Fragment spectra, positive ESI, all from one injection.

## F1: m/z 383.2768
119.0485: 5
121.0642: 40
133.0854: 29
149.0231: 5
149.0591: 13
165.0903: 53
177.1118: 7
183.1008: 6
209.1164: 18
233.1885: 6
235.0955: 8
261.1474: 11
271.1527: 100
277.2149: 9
Likely Triton X-45(n=4), CC(C)(C)CC(C)(C)c1ccc(OCCOCCOCCOCCO)cc1 (C22H38O5, [M+H]+). Likely class: Benzene and substituted derivatives. Estimated probability 0.75. Retention time: 12.7 min.
Peak assignments: 119.0485 = C8H7O+; 121.0642 = C8H9O+; 149.0231 = C8H5O3+; 149.0591 = C9H9O2+; 165.0903 = C10H13O2+; 183.1008 = C10H15O3+; 209.1164 = C12H17O3+; 233.1885 = C16H25O+ (*CCOc1ccc(C(C)(C)CC(C)(C)C)cc1); 271.1527 = C14H23O5+ (*c1ccc(OCCOCCOCCOCCO)cc1); 277.2149 = C18H29O2+ (*CCOCCOc1ccc(C(C)(C)CC(C)(C)C)cc1)
Structure candidates for C22H38O5 [M+H]+, most likely first: Triton X-45(n=4), CC(C)(C)CC(C)(C)c1ccc(OCCOCCOCCOCCO)cc1 (75%); other (25%)

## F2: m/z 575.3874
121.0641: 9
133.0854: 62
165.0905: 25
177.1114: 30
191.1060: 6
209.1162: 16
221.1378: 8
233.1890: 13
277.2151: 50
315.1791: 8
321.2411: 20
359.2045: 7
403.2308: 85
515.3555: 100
Fragments with one fitting formula: 133.0854 C6H13O3+, 121.0641 C8H9O+. Often a marker: 133.0854 (polyethylene glycol unit); isomers are possible. No formula scored well. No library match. Retention time: 12.8 min.

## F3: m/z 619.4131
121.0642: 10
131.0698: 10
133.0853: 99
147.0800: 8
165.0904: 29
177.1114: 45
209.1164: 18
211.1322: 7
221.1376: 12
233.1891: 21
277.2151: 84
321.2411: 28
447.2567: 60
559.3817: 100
Fragments with one fitting formula: 133.0853 C6H13O3+, 131.0698 C6H11O3+, 121.0642 C8H9O+. Often a marker: 133.0853 (polyethylene glycol unit); isomers are possible. Ranked ion formulas (unconfirmed): C31H59N2O10+ (100% of fragment height). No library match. Retention time: 12.8 min.

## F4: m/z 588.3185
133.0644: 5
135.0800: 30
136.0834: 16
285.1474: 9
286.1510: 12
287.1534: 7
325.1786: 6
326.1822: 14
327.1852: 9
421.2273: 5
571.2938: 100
Tentative composition C36H44NO6+. The selected precursor is its M+2 isotope peak. Retention time: 12.8 min.

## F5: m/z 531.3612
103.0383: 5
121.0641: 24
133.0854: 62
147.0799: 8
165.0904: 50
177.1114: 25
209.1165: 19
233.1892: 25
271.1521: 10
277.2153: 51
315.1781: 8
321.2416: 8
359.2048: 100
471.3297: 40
Tentative composition C27H51N2O8+. Estimated probability 0.58. Retention time: 12.9 min.
Peak assignments: 103.0383 = C4H7O3+; 121.0641 = C8H9O+; 147.0799 = C10H11O+; 165.0904 = C10H13O2+; 209.1165 = C12H17O3+; 233.1892 = C16H25O+; 271.1521 = C14H23O5+; 277.2153 = C18H29O2+; 315.1781 = C16H27O6+; 321.2416 = C20H33O3+; 359.2048 = C18H31O7+; 471.3297 = C26H47O7+ (CH4N2O lost)
Structure candidates for C27H47NO8 [M+NH4]+, most likely first: CC(C)(C)CC(C)(C)c1ccc(OCCOCCOCCOCCOCCOCCOC(N)=O)cc1 (in silico) (20%); other (80%)

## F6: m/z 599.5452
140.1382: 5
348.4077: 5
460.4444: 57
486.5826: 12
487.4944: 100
Ion C35H67N8+, likely [M+H]+ of C35H66N8; structure open. This scan alone may not settle the call. Estimated probability 0.82. Retention time: 12.9 min.
Structure candidates for C35H66N8 [M+H]+, most likely first: CC(C)(C)CC(C)(C)Nc1nc2nc(n1)N(C1CC(C)(C)NC(C)(C)C1)CCCCCCN2C1CC(C)(C)NC(C)(C)C1 (20%); Cc1nc(NC2CCCCC2)nc(N(CCCCCCN(C)C2CC(C)(C)NC(C)(C)C2)C2CC(C)(C)NC(C)(C)C2)n1 (5%); other (75%)

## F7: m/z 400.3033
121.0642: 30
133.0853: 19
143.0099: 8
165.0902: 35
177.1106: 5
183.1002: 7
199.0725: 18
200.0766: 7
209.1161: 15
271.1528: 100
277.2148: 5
Likely Triton X-45(n=4), CC(C)(C)CC(C)(C)c1ccc(OCCOCCOCCOCCO)cc1 (C22H38O5, [M+NH4]+). Estimated probability 0.72. Retention time: 12.9 min.
Peak assignments: 121.0642 = C8H9O+; 165.0902 = C10H13O2+; 183.1002 = C10H15O3+; 209.1161 = C12H17O3+; 271.1528 = C14H23O5+ (*c1ccc(OCCOCCOCCOCCO)cc1)
Structure candidates for C22H38O5 [M+NH4]+, most likely first: Triton X-45(n=4), CC(C)(C)CC(C)(C)c1ccc(OCCOCCOCCOCCO)cc1 (72%); CCCCCC(C)(C)c1ccc(OCCOCCOCCOCCO)cc1 (4%); other (24%)

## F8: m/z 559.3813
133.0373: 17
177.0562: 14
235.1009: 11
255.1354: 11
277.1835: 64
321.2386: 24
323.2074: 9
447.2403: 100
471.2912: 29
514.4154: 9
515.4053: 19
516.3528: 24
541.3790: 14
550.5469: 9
Composition C30H55O9+; not identified further. This scan alone may not settle the call. Much of the strong signal is not assigned to this ion. Retention time: 13.0 min.

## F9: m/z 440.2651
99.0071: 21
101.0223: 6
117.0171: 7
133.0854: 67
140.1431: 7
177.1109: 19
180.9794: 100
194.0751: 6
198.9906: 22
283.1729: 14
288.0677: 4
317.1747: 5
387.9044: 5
[M+NH4]+ of C20H38O7S; best candidate, uncertain: Docusate, CCCCC(CC)COC(=O)CC(C(=O)OCC(CC)CCCC)S(=O)(=O)O. Likely class: Fatty Acyls. Estimated probability 0.64. Retention time: 13.1 min.
Peak assignments: 99.0071 = C4H3O3+; 101.0223 = C4H5O3+; 117.0171 = C4H5O4+; 133.0854 = C6H13O3+; 177.1109 = C8H17O4+; 180.9794 = C4H5O6S+; 198.9906 = C4H7O7S+; 283.1729 = C12H27O7+
Structure candidates for C20H38O7S [M+NH4]+, most likely first: Docusate, CCCCC(CC)COC(=O)CC(C(=O)OCC(CC)CCCC)S(=O)(=O)O (64%); 1,4-dioctoxy-1,4-dioxobutane-2-sulfonic acid, CCCCCCCCOC(=O)CC(C(=O)OCCCCCCCC)S(=O)(=O)O (7%); 1,4-di(octan-3-yloxy)-1,4-dioxobutane-2-sulfonic acid, CCCCCC(CC)OC(=O)CC(C(=O)OC(CC)CCCCC)S(=O)(=O)O (4%); 4-hexadecoxy-4-oxo-3-sulfobutanoic acid, CCCCCCCCCCCCCCCCOC(=O)C(CC(=O)O)S(=O)(=O)O (4%); 1,4-di(octan-4-yloxy)-1,4-dioxobutane-2-sulfonic acid, CCCCC(CCC)OC(=O)CC(C(=O)OC(CCC)CCCC)S(=O)(=O)O (3%); other (18%)

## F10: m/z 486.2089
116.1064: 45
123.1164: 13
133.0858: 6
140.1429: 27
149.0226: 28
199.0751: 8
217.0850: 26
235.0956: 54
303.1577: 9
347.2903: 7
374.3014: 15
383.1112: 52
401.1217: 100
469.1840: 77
Tentative composition C26H32NO8+. Estimated probability 0.81. Retention time: 13.1 min.
Peak assignments: 123.1164 = C9H15+; 133.0858 = C6H13O3+; 149.0226 = C8H5O3+; 199.0751 = C13H11O2+; 217.0850 = C13H13O3+; 235.0956 = C13H15O4+; 303.1577 = C18H23O4+; 383.1112 = C21H19O7+; 401.1217 = C21H21O8+ (C5H11N lost); 469.1840 = C26H29O8+ (NH3 lost)

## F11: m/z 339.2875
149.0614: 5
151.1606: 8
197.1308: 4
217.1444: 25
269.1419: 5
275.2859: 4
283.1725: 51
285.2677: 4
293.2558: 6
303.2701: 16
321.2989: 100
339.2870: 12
Composition C21H39O3+; not identified further. This scan alone may not settle the call. Much of the strong signal is not assigned to this ion. Retention time: 13.2 min.

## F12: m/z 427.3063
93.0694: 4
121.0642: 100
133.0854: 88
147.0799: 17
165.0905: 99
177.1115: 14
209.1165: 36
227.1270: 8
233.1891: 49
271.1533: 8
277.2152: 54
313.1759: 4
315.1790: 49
Fragments with one fitting formula: 133.0854 C6H13O3+, 121.0642 C8H9O+. Often a marker: 133.0854 (polyethylene glycol unit); isomers are possible. No formula scored well. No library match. Retention time: 13.3 min.

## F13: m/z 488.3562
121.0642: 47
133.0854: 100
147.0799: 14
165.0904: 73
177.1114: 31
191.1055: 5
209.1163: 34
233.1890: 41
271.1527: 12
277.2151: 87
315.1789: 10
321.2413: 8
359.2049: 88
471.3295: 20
Likely CC(C)(C)CC(C)(C)c1ccc(OCCOCCOCCOCCOCCOCCO)cc1 (C26H46O7, [M+NH4]+). Likely class: Benzene and substituted derivatives. Estimated probability 0.73. Retention time: 13.4 min.
Peak assignments: 121.0642 = C8H9O+; 147.0799 = C10H11O+; 165.0904 = C10H13O2+; 191.1055 = C12H15O2+; 209.1163 = C12H17O3+; 233.1890 = C16H25O+ (*CCOc1ccc(C(C)(C)CC(C)(C)C)cc1); 271.1527 = C14H23O5+; 315.1789 = C16H27O6+; 359.2049 = C18H31O7+ (*c1ccc(OCCOCCOCCOCCOCCOCCO)cc1); 471.3295 = C26H47O7+ (NH3 lost)
Structure candidates for C26H46O7 [M+NH4]+, most likely first: CC(C)(C)CC(C)(C)c1ccc(OCCOCCOCCOCCOCCOCCO)cc1 (73%); other (27%)

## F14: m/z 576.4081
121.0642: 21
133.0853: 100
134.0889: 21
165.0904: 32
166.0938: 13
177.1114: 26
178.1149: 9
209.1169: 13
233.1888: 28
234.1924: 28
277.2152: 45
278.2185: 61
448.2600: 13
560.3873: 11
[M+NH4]+ of C30H54O9; a weak lead is Anapoe-X-114, CC(C)(C)CC(C)(C)c1ccc(OCCOCCOCCOCCOCCOCCOCCOCCO)cc1 or something close to it. Estimated probability 0.52. Retention time: 13.4 min.
Peak assignments: 121.0642 = C8H9O+; 133.0853 = C6H13O3+; 165.0904 = C10H13O2+; 177.1114 = C8H17O4+; 209.1169 = C12H17O3+; 233.1888 = C16H25O+; 277.2152 = C18H29O2+
Structure candidates for C30H54O9 [M+NH4]+, most likely first: Anapoe-X-114, CC(C)(C)CC(C)(C)c1ccc(OCCOCCOCCOCCOCCOCCOCCOCCO)cc1 (47%); CCCCCCCCc1ccc(OCCOCCOCCOCCOCCOCCOCCOCCO)cc1 (8%); other (45%)

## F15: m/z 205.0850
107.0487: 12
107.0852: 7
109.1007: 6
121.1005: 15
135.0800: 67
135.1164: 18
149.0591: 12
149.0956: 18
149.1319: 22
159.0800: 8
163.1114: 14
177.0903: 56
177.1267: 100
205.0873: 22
Tentative composition C12H13O3+. Estimated probability 0.71. Retention time: 13.4 min.
Peak assignments: 107.0487 = C7H7O+ (C5H6O2 lost); 107.0852 = C8H11+ (C4H2O3 lost); 121.1005 = C9H13+ (C3O3 lost); 135.0800 = C9H11O+ (C3H2O2 lost); 149.0591 = C9H9O2+ (C3H4O lost); 149.0956 = C10H13O+ (C2O2 lost); 159.0800 = C11H11O+ (CH2O2 lost); 177.0903 = C11H13O2+ (CO lost); 205.0873 = C12H13O3+ precursor

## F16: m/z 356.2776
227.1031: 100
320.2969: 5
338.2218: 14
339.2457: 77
Composition C20H38NO4+; not identified further. This scan alone may not settle the call. Much of the strong signal is not assigned to this ion. Retention time: 13.6 min.

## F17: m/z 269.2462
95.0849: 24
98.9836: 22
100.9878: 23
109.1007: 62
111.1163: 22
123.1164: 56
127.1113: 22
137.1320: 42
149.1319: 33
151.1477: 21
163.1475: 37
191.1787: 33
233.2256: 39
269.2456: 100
Ion C17H33O2+, likely [M+H]+ of C17H32O2; structure open. Estimated probability 0.83. Retention time: 13.6 min.
Peak assignments: 95.0849 = C7H11+; 109.1007 = C8H13+; 111.1163 = C8H15+; 123.1164 = C9H15+; 127.1113 = C8H15O+; 137.1320 = C10H17+; 151.1477 = C11H19+; 191.1787 = C14H23+ (C3H10O2 lost); 233.2256 = C17H29+ (2 H2O lost); 269.2456 = C17H33O2+ precursor

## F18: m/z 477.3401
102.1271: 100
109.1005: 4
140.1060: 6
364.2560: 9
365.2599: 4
Fragments with one fitting formula: 102.1271 C6H16N+. No formula scored well. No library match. Retention time: 13.6 min.

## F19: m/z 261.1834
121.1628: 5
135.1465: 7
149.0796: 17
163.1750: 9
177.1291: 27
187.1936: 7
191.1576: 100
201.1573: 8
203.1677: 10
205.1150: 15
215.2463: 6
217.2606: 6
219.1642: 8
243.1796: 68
Composition C17H25O2+; not identified further. This scan alone may not settle the call. Much of the strong signal is not assigned to this ion. Retention time: 13.7 min.

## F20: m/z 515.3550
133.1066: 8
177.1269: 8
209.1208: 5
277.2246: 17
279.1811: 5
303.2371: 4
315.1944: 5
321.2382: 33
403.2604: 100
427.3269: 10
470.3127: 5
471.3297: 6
Composition C28H51O8+; not identified further. This scan alone may not settle the call. Much of the strong signal is not assigned to this ion. Retention time: 13.7 min.

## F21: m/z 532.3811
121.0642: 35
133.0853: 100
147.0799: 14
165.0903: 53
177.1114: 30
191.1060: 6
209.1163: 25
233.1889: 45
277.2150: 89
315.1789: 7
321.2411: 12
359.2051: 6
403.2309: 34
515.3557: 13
Likely CC(C)(C)CC(C)(C)c1ccc(OCCOCCOCCOCCOCCOCCOCCO)cc1 (C28H50O8, [M+NH4]+). Estimated probability 0.74. Retention time: 13.8 min.
Peak assignments: 121.0642 = C8H9O+; 147.0799 = C10H11O+; 165.0903 = C10H13O2+; 191.1060 = C12H15O2+; 209.1163 = C12H17O3+; 233.1889 = C16H25O+ (*CCOc1ccc(C(C)(C)CC(C)(C)C)cc1); 277.2150 = C18H29O2+ (*CCOCCOc1ccc(C(C)(C)CC(C)(C)C)cc1); 315.1789 = C16H27O6+; 359.2051 = C18H31O7+; 403.2309 = C20H35O8+ (*c1ccc(OCCOCCOCCOCCOCCOCCOCCO)cc1); 515.3557 = C28H51O8+ (NH3 lost)
Structure candidates for C28H50O8 [M+NH4]+, most likely first: CC(C)(C)CC(C)(C)c1ccc(OCCOCCOCCOCCOCCOCCOCCO)cc1 (74%); other (26%)

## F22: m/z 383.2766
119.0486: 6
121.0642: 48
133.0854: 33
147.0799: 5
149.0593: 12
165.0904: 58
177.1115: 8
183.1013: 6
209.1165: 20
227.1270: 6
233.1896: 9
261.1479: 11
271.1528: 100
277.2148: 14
Likely Triton X-45(n=4), CC(C)(C)CC(C)(C)c1ccc(OCCOCCOCCOCCO)cc1 (C22H38O5, [M+H]+). Likely class: Benzene and substituted derivatives. Estimated probability 0.75. Retention time: 13.8 min.
Peak assignments: 119.0486 = C8H7O+; 121.0642 = C8H9O+; 147.0799 = C10H11O+; 149.0593 = C9H9O2+; 165.0904 = C10H13O2+; 183.1013 = C10H15O3+; 209.1165 = C12H17O3+; 227.1270 = C12H19O4+; 233.1896 = C16H25O+ (*CCOc1ccc(C(C)(C)CC(C)(C)C)cc1); 271.1528 = C14H23O5+ (*c1ccc(OCCOCCOCCOCCO)cc1); 277.2148 = C18H29O2+ (*CCOCCOc1ccc(C(C)(C)CC(C)(C)C)cc1)
Structure candidates for C22H38O5 [M+H]+, most likely first: Triton X-45(n=4), CC(C)(C)CC(C)(C)c1ccc(OCCOCCOCCOCCO)cc1 (75%); other (25%)

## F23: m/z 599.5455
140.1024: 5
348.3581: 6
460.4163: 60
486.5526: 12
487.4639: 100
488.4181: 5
Composition C35H67N8+; not identified further. This scan alone may not settle the call. Retention time: 13.9 min.

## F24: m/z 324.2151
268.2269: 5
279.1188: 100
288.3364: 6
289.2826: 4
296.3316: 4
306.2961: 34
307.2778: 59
Tentative composition C18H30NO4+. Much of the strong signal is not assigned to this ion. Retention time: 14.0 min.

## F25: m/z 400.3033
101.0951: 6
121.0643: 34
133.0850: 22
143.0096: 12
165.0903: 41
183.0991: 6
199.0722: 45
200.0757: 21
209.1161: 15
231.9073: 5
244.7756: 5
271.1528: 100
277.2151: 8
[M+NH4]+ of C22H38O5; best candidate, uncertain: Triton X-45(n=4), CC(C)(C)CC(C)(C)c1ccc(OCCOCCOCCOCCO)cc1. Likely class: Benzene and substituted derivatives. Estimated probability 0.70. Retention time: 14.0 min.
Peak assignments: 101.0951 = C6H13O+; 121.0643 = C8H9O+; 165.0903 = C10H13O2+; 209.1161 = C12H17O3+; 271.1528 = C14H23O5+
Structure candidates for C22H38O5 [M+NH4]+, most likely first: Triton X-45(n=4), CC(C)(C)CC(C)(C)c1ccc(OCCOCCOCCOCCO)cc1 (70%); other (30%)

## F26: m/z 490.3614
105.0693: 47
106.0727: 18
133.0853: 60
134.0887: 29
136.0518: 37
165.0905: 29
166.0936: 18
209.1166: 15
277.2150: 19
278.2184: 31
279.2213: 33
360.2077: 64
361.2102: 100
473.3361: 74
Tentative composition C26H50NO7+. The selected precursor is its M+2 isotope peak. Retention time: 14.1 min.

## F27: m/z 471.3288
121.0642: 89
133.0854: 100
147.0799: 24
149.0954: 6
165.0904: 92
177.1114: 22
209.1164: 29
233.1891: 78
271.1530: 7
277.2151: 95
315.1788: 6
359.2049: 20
[M+H]+ of C26H46O7; best candidate, uncertain: CC(C)(C)CC(C)(C)c1ccc(OCCOCCOCCOCCOCCOCCO)cc1. Estimated probability 0.67. Retention time: 14.1 min.
Peak assignments: 121.0642 = C8H9O+; 147.0799 = C10H11O+; 149.0954 = C10H13O+; 165.0904 = C10H13O2+; 209.1164 = C12H17O3+; 233.1891 = C16H25O+; 271.1530 = C14H23O5+; 277.2151 = C18H29O2+; 315.1788 = C16H27O6+; 359.2049 = C18H31O7+
Structure candidates for C26H46O7 [M+H]+, most likely first: CC(C)(C)CC(C)(C)c1ccc(OCCOCCOCCOCCOCCOCCO)cc1 (67%); other (33%)

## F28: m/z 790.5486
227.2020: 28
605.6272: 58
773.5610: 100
Composition C38H80NO15+; not identified further. This scan alone may not settle the call. Much of the strong signal is not assigned to this ion. Retention time: 14.1 min.

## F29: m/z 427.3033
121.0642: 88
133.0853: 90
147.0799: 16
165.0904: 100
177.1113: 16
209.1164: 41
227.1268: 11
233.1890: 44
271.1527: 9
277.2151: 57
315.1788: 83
[M+H]+ of C24H42O6; best candidate, uncertain: CC(C)(C)CC(C)(C)c1ccc(OCCOCCOCCOCCOCCO)cc1. Likely class: Benzene and substituted derivatives. Estimated probability 0.69. Retention time: 14.2 min.
Peak assignments: 121.0642 = C8H9O+; 147.0799 = C10H11O+; 165.0904 = C10H13O2+; 209.1164 = C12H17O3+; 227.1268 = C12H19O4+; 233.1890 = C16H25O+; 271.1527 = C14H23O5+; 277.2151 = C18H29O2+; 315.1788 = C16H27O6+
Structure candidates for C24H42O6 [M+H]+, most likely first: CC(C)(C)CC(C)(C)c1ccc(OCCOCCOCCOCCOCCO)cc1 (69%); CCCCCC(C)(C)c1ccc(OCCOCCOCCOCCOCCO)cc1 (4%); other (27%)

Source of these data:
Organism: Homo sapiens
Instrument: LTQ Orbitrap Velos
Study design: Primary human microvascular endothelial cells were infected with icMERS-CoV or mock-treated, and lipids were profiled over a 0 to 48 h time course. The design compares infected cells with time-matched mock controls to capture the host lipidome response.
Treatment: icMERS-CoV infection
Time: 48 h
Material: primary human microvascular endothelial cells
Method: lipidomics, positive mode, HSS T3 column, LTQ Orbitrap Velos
Extract: MPLEx chloroform phase (lipids)
Project: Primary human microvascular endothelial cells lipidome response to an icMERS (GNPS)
